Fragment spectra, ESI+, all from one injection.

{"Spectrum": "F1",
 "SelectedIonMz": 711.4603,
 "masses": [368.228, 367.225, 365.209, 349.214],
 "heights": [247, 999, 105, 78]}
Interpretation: Ion C44H64NaO6+, likely [2M+Na]+ of C22H32O3; structure open. Another ion of the same compound would help confirm this. (p = 0.79). tR 7.2 min.
Assigned peaks: 349.214: C22H30NaO2+; 365.209: C22H30NaO3+; 367.225: C22H32NaO3+

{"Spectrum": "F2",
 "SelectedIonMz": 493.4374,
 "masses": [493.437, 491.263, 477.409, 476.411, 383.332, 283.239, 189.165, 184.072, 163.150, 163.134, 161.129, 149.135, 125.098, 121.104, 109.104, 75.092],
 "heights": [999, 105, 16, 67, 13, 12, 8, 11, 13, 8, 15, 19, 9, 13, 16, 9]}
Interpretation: Best ion formula, uncertain: C30H57N2O3+. tR 4.5 min.

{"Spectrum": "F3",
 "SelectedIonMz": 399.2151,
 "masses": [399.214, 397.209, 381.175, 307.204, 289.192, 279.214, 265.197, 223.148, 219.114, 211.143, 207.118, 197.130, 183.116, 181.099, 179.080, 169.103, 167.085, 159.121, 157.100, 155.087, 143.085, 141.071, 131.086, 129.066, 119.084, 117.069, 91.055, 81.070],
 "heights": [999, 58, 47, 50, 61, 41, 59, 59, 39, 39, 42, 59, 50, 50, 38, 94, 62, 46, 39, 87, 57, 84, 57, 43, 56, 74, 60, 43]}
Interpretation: Ion C22H32NaO5+, likely [M+Na]+ of C22H32O5; structure open. tR 6.0 min.

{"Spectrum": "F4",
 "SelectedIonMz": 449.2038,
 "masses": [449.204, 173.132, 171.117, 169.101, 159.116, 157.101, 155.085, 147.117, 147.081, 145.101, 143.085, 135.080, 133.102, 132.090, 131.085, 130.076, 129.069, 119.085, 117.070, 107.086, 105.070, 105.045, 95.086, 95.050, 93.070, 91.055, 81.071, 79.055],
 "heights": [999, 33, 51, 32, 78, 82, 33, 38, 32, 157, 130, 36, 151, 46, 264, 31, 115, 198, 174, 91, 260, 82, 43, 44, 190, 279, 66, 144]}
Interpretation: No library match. Formula: undetermined. Small ions: 171.117 C13H15+, 169.101 C13H13+, 157.101 C12H13+, 155.085 C12H11+, 147.117 C11H15+, 133.102 C10H13+, 131.085 C10H11+, 119.085 C9H11+, 117.070 C9H9+, 107.086 C8H11+, 105.070 C8H9+, 105.045 C6H5N2+, 95.086 C7H11+, 95.050 C6H7O+, 93.070 C7H9+, 91.055 C7H7+, 81.071 C6H9+. Commonly read as 91.055 (benzyl or tropylium), though other structures fit. tR 6.0 min.

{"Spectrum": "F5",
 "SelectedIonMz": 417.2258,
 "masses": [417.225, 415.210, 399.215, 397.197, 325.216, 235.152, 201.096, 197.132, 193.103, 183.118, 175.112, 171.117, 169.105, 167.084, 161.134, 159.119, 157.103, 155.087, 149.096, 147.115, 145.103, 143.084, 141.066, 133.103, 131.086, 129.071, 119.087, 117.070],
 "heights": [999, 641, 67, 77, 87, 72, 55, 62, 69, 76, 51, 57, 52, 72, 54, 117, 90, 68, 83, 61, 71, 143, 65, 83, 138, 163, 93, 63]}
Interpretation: Best ion formula, uncertain: C22H34NaO6+. tR 5.3 min.

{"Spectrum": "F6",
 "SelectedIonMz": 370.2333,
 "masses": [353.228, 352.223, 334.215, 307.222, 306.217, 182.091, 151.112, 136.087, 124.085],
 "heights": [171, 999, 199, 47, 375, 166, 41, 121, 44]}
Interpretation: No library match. Formula candidates: C18H32N3O5+ (63% of fragment height). Losses from the precursor: H2O to 352.223, CH2O2 + H2O to 306.217. Small ions: 136.087 C7H10N3+. tR 4.3 min.

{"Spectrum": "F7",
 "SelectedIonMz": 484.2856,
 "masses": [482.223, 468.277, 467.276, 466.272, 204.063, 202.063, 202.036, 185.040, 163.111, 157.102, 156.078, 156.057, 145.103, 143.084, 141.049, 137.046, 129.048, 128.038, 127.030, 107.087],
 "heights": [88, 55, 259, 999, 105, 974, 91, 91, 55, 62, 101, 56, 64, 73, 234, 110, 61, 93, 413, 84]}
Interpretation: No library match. Formula: undetermined. Small ions: 157.102 C12H13+, 137.046 C5H5N4O+. tR 4.4 min.

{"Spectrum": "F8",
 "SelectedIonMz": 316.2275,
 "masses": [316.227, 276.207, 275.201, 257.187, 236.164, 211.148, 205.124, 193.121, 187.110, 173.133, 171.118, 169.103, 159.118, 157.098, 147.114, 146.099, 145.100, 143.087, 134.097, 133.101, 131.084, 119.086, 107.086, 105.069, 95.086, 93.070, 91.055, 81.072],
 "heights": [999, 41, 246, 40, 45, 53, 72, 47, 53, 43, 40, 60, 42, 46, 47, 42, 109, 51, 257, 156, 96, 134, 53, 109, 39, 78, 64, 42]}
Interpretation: Ion formula C20H30NO2+; adduct and structure open. tR 6.6 min.

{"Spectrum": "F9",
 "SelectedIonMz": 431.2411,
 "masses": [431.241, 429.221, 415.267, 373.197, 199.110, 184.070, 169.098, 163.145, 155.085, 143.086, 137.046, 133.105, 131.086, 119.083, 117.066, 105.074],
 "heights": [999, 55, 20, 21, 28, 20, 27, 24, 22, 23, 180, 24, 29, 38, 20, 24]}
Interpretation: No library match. Formula: undetermined. Small ions: 169.098 C8H13N2O2+, 163.145 C7H19N2O2+, 143.086 C11H11+, 137.046 C5H5N4O+, 131.086 C10H11+, 117.066 C4H9N2O2+. tR 5.9 min.

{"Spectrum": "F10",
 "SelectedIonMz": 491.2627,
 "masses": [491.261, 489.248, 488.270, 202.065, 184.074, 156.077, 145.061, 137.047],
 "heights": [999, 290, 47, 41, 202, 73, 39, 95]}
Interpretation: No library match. Formula candidates: C23H35N6O6+ (90% of fragment height). Small ions: 156.077 C6H10N3O2+, 145.061 C5H9N2O3+. tR 4.5 min.

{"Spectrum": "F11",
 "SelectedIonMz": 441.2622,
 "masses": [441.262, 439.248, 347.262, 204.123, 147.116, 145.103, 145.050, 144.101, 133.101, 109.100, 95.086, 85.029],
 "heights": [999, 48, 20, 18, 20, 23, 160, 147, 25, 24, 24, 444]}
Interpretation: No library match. Formula: undetermined. Small ions: 133.101 C10H13+, 95.086 C7H11+. tR 6.9 min.

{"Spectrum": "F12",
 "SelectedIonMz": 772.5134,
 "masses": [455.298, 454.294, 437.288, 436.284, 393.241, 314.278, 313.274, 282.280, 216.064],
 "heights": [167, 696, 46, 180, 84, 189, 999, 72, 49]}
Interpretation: Best ion formula, uncertain: C41H75NO10P+. (p = 0.56). tR 7.0 min.
Assigned peaks: 216.064: C5H15NO6P+; 282.280: C18H36NO+; 313.274: C19H37O3+; 393.241: C19H38O6P+; 436.284: C21H43NO6P+; 454.294: C21H45NO7P+

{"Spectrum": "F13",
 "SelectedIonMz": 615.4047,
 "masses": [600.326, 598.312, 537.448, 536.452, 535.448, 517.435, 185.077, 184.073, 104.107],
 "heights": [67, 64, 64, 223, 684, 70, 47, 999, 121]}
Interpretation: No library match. Formula: undetermined. Losses from the precursor: SO3 to 535.448. Small ions: 104.107 C5H14NO+. tR 4.8 min.

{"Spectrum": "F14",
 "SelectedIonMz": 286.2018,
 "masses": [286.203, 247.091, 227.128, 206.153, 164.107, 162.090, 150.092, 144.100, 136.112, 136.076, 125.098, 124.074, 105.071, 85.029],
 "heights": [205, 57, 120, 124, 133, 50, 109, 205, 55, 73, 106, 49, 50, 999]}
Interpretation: Ion formula C15H28NO4+; adduct and structure open. Likely class: Fatty Acyls. A better scan would help confirm this. (p = 0.98). tR 4.2 min.
Assigned peaks: 85.029: C4H5O2+; 105.071: C8H9+; 136.076: C8H10NO+; 136.112: C9H14N+; 150.092: C9H12NO+; 227.128: C12H19O4+; 286.203: C15H28NO4+ (precursor)

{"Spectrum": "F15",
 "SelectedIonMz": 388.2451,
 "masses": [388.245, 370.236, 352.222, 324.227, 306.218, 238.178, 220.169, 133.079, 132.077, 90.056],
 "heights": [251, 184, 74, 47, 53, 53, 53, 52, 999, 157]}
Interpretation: Best ion formula, uncertain: C18H34N3O6+. A better scan would help confirm this. (p = 0.65). tR 4.3 min.
Assigned peaks: 90.056: C3H8NO2+; 132.077: C4H10N3O2+; 220.169: C14H22NO+; 306.218: C17H28N3O2+; 370.236: C18H32N3O5+; 388.245: C18H34N3O6+ (precursor)

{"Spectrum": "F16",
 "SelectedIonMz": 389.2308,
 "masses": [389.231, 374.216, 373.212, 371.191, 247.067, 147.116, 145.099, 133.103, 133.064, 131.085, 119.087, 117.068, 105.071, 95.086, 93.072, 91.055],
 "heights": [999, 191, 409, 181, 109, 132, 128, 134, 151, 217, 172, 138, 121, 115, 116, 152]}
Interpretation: Ion C21H34NaO5+, likely [M+Na]+ of C21H34O5; structure open. (p = 0.79). tR 6.2 min.
Assigned peaks: 91.055: C7H7+; 95.086: C7H11+; 105.071: C8H9+; 131.085: C10H11+; 133.064: C9H9O+; 133.103: C10H13+; 147.116: C11H15+; 389.231: C21H34NaO5+ (precursor)

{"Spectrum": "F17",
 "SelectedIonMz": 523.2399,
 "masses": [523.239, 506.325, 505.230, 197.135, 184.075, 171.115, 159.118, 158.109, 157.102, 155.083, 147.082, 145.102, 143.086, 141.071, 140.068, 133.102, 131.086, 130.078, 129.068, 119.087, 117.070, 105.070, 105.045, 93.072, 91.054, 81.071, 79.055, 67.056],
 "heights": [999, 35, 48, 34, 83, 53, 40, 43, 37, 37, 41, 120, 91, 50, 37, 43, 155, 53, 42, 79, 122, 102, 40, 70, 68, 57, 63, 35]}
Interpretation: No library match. Formula: undetermined. Losses from the precursor: H2O to 505.230. Small ions: 157.102 C12H13+, 145.102 C11H13+, 143.086 C11H11+, 131.086 C10H11+, 117.070 C9H9+, 105.070 C8H9+, 105.045 C6H5N2+, 79.055 C6H7+. tR 5.8 min.

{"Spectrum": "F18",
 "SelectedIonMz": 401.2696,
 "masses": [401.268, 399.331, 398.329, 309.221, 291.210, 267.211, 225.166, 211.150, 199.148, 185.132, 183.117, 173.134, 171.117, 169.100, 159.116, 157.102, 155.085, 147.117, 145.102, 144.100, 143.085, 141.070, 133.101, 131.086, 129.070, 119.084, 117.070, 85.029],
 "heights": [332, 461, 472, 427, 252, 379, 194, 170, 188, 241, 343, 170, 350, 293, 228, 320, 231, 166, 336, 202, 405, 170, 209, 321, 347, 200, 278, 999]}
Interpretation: Best ion formula, uncertain: C25H37O4+. (p = 0.89). tR 6.9 min.
Assigned peaks: 85.029: C4H5O2+; 117.070: C9H9+; 129.070: C10H9+; 131.086: C10H11+; 133.101: C10H13+; 141.070: C11H9+; 143.085: C11H11+; 145.102: C11H13+; 147.117: C11H15+; 155.085: C12H11+; 157.102: C12H13+; 171.117: C13H15+; 183.117: C14H15+; 185.132: C14H17+; 199.148: C15H19+; 267.211: C20H27+; 401.268: C25H37O4+ (precursor)
Ranked candidates for C25H36O4 [M+H]+: CC=C1CCC2C3CC=C4CC(OC(C)=O)CC(OC(C)=O)C4(C)C3CCC12C, p=0.21; CC=C1C(OC(C)=O)CC2C3CC=C4CC(OC(C)=O)CCC4(C)C3CCC12C, p=0.15; CC=C1CCC2C3CC=C4CC(OC(C)=O)CCC4(C)C3CC(OC(C)=O)C12C, p=0.10; Neocyclocitrinol C, CC(=CC(O)C(C)O)C1CCC2C3=CC(=O)C4CC(=CCC(O)C4)C3CCC12C, p=0.03; none of these, p=0.51

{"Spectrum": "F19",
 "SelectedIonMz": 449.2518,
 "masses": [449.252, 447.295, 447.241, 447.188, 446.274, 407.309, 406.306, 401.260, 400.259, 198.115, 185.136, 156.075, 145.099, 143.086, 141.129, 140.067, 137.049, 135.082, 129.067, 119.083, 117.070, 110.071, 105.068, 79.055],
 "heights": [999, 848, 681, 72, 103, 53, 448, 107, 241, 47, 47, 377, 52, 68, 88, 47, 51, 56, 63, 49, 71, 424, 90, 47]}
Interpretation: Best ion formula, uncertain: C23H38NaO7+. A better scan would help confirm this. tR 5.1 min.

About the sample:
Source given for the study: food metagenome
Mass spectrometer: maXis
Preparation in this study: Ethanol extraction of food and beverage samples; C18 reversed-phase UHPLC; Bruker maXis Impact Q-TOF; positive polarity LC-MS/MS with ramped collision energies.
Extract: ethanol
Method: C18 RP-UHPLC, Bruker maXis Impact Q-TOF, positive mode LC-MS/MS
Material: food and beverage
Study: Global Foodomics dataset 3500
Accession: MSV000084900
